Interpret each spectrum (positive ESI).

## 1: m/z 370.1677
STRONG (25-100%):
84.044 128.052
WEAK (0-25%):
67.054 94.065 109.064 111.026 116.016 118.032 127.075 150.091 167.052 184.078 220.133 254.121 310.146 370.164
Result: Ion C18H28NO5S+, likely [M+H]+ of C18H27NO5S; structure open. (p = 0.84). It comes off at 319 s.
Peak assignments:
  67.054 C5H7+
  84.044 C4H6NO+
  94.065 C6H8N+
  109.064 C7H9O+
  116.016 C4H6NOS+
  118.032 C4H8NOS+
  127.075 C7H11O2+
  128.052 C6H10NS+
  167.052 C9H11OS+
  184.078 C9H14NOS+
  220.133 C13H18NO2+
  254.121 C13H20NO2S+
  310.146 C16H24NO3S+ loss of C2H4O2
  370.164 C18H28NO5S+ precursor

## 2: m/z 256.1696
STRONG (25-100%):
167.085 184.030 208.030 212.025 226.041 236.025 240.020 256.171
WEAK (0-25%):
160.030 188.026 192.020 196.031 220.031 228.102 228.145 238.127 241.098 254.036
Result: Ion formula probably C17H22NO+. It comes off at 324 s.

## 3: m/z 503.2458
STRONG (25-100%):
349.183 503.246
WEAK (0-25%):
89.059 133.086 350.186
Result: Tentative formulas, best first: C28H39O6S+, score 0.79. It comes off at 327 s.

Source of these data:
Source given for the study: environmental samples
Instrument: LTQ Orbitrap Elite
Material: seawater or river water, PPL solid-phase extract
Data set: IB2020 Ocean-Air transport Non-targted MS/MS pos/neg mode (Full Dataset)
